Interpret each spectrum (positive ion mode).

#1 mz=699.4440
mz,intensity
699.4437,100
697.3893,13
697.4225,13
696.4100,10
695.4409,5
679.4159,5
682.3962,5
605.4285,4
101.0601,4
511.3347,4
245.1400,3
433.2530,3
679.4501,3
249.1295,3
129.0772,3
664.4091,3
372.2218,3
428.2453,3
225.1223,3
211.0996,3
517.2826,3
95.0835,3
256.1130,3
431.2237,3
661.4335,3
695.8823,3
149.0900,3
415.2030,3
Fragments with one fitting formula: 101.0601 C5H9O2+. Observed at 348 s.

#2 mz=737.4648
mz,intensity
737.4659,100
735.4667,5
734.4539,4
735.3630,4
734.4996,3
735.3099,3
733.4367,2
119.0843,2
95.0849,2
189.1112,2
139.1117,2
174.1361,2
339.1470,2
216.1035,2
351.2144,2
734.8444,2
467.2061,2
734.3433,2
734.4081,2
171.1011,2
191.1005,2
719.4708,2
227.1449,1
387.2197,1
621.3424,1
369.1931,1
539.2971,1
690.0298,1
Fragments with one fitting formula: 139.1117 C9H15O+, 95.0849 C7H11+. Observed at 348 s.

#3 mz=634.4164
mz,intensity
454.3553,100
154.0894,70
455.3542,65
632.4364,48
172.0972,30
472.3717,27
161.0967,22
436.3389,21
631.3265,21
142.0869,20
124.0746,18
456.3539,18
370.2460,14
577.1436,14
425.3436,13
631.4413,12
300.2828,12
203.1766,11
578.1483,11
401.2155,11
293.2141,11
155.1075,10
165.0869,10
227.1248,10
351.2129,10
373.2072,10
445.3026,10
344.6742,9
Fragments with one fitting formula: 172.0972 C8H14NO3+. Observed at 351 s.

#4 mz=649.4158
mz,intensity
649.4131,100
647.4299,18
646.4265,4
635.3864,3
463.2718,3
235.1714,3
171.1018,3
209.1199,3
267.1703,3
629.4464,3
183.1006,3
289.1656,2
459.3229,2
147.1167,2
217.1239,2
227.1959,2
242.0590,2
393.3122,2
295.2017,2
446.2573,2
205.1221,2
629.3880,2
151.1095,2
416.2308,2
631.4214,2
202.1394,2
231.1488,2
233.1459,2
Fragments with one fitting formula: 171.1018 C9H15O3+, 147.1167 C11H15+. Observed at 351 s.

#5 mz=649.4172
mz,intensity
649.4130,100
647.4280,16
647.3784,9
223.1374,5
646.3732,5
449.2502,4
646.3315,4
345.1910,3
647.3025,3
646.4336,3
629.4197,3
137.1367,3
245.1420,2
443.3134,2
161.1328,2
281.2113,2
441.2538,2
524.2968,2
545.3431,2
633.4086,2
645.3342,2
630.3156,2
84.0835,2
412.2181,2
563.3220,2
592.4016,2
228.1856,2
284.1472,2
Fragments with one fitting formula: 161.1328 C12H17+. Observed at 352 s.

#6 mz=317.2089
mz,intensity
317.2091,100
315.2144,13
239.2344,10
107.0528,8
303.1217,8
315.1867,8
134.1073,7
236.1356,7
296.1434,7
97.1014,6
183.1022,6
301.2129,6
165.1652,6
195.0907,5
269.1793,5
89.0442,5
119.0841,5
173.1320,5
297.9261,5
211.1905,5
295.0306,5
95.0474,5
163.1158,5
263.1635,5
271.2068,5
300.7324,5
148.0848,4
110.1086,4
Best ion formula, uncertain: C18H30NaO3+. This scan alone may not settle the call. Observed at 354 s.

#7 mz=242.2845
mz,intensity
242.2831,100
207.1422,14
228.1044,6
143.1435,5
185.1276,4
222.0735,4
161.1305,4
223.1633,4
Best ion formula, uncertain: C16H36N+. Observed at 354 s.

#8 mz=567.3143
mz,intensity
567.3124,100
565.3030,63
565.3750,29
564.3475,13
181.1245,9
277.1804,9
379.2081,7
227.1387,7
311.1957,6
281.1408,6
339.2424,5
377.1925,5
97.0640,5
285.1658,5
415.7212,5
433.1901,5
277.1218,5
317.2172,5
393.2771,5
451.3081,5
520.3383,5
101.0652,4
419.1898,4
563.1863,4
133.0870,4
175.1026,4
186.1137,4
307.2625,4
Composition C28H48NaO10+; not identified further. Another ion of the same compound would help confirm this. Observed at 355 s.

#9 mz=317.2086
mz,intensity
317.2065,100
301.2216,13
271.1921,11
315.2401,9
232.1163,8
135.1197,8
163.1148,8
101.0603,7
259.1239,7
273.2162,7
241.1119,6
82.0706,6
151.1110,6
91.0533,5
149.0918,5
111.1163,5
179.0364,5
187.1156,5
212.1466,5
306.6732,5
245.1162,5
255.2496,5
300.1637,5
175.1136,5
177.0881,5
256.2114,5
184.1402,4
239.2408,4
Best ion formula, uncertain: C18H30NaO3+. This scan alone may not settle the call. Observed at 356 s.

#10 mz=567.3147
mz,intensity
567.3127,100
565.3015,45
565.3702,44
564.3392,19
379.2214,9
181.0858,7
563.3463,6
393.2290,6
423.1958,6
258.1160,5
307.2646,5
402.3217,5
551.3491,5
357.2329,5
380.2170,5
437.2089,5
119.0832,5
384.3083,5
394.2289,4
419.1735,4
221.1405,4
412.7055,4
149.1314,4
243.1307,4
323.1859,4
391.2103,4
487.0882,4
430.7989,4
Composition C28H48NaO10+; not identified further. Another ion of the same compound would help confirm this. Observed at 356 s.

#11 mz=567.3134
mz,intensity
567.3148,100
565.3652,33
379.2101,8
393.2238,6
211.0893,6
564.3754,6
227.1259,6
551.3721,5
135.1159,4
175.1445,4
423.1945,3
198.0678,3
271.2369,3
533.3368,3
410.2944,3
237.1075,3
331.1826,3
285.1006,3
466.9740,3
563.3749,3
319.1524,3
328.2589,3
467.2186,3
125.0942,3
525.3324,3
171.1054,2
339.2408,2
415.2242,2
Composition C28H48NaO10+; not identified further. Another ion of the same compound would help confirm this. Observed at 357 s.

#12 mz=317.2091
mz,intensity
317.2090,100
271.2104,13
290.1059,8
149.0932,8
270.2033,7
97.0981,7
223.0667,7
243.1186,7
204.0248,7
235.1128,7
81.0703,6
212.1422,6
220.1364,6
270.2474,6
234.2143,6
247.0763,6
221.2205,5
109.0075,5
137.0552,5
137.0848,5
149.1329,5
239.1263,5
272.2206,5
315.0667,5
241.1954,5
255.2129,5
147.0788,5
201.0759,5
Best ion formula, uncertain: C18H30NaO3+. This scan alone may not settle the call. Observed at 357 s.

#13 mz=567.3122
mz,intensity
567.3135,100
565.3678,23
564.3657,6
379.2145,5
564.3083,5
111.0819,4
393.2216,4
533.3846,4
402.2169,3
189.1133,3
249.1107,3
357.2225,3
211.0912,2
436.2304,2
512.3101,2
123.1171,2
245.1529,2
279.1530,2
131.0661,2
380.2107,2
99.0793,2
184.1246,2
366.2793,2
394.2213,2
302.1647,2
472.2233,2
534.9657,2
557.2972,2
Composition C28H48NaO10+; not identified further. Another ion of the same compound would help confirm this. Observed at 357 s.

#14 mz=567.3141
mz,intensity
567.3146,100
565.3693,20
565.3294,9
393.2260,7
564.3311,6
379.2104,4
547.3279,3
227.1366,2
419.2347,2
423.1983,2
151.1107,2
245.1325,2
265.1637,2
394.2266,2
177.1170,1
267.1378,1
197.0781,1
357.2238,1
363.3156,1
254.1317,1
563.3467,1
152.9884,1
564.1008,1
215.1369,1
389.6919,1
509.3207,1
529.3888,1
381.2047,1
Best ion formula, uncertain: C28H48NaO10+. Observed at 358 s.

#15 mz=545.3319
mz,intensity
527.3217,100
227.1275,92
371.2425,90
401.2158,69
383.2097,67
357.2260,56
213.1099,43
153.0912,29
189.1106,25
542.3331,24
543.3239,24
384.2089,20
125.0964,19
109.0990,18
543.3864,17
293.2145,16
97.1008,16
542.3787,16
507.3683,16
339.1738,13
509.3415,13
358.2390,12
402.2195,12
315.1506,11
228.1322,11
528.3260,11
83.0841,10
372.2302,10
Best ion formula, uncertain: C28H49O10+. Observed at 358 s.
Assigned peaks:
  m/z 97.1008 C7H13+
  m/z 125.0964 C8H13O+
  m/z 153.0912 C9H13O2+
  m/z 227.1275 C12H19O4+
  m/z 357.2260 C19H33O6+
  m/z 371.2425 C20H35O6+
  m/z 401.2158 C20H33O8+
  m/z 527.3217 C28H47O9+ loss of H2O

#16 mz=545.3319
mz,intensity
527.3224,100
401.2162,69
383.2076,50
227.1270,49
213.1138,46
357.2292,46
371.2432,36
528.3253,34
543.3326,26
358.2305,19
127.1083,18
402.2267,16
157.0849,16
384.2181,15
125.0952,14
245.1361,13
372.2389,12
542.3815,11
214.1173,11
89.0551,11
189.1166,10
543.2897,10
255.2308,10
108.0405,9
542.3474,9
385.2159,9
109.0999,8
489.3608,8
Best ion formula, uncertain: C28H49O10+. Observed at 359 s.
Assigned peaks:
  m/z 125.0952 C8H13O+
  m/z 157.0849 C8H13O3+
  m/z 227.1270 C12H19O4+
  m/z 255.2308 C16H31O2+
  m/z 371.2432 C20H35O6+
  m/z 383.2076 C20H31O7+
  m/z 401.2162 C20H33O8+
  m/z 527.3224 C28H47O9+ loss of H2O

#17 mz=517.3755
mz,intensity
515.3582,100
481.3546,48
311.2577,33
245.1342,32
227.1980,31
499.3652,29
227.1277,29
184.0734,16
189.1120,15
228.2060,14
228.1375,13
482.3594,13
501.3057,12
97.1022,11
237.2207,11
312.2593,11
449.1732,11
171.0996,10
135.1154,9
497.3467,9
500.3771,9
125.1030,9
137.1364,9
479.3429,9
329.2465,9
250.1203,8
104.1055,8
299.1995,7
Neutral losses: H2O to 499.3652, 2 H2O to 481.3546. Ranked ion formulas (unconfirmed): C29H49N4O4+ (score 0.09, explains 75%). Observed at 362 s.

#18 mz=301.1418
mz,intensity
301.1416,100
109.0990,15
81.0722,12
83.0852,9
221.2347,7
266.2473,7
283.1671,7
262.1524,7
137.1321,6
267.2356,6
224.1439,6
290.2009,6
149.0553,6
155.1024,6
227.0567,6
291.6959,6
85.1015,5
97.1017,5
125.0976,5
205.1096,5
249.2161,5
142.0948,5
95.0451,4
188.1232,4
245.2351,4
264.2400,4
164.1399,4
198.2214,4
Best ion formula, uncertain: C16H22NaO4+. This scan alone may not settle the call. Observed at 362 s.

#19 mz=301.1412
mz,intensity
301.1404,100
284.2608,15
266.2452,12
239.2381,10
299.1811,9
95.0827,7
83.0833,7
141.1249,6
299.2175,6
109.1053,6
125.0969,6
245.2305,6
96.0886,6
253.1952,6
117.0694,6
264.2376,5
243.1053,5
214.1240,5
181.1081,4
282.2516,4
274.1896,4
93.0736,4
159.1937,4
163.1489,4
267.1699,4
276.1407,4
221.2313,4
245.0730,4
Best ion formula, uncertain: C16H22NaO4+. This scan alone may not settle the call. Observed at 363 s.
